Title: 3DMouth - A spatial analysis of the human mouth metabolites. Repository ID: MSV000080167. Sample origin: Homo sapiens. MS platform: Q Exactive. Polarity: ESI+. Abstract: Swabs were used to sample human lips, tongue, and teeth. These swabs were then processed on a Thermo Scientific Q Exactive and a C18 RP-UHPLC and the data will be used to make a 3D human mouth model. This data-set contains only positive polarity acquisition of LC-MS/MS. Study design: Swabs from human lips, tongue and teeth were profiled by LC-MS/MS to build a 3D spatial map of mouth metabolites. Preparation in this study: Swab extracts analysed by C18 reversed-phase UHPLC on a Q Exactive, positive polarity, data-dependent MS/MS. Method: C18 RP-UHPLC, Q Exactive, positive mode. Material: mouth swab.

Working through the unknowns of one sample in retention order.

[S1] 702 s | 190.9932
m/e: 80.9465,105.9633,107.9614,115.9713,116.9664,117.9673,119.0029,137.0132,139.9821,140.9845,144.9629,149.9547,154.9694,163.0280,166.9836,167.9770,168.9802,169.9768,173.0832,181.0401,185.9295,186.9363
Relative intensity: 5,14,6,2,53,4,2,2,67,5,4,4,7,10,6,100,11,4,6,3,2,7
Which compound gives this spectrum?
Reads as inorganic or metal-containing ion. (p = 0.80)

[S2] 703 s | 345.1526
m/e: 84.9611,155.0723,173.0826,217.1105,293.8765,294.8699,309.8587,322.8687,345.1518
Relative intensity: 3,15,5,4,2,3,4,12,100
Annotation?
Tentative composition C16H25O8+. This ion alone may not settle the call.

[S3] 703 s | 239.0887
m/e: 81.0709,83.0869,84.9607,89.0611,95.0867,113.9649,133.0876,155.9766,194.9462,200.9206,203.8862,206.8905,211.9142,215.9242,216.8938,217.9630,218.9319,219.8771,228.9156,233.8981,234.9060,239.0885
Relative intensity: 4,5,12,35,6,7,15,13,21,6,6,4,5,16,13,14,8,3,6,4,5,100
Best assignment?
Tentative composition C10H16NaO5+. This ion alone may not settle the call.
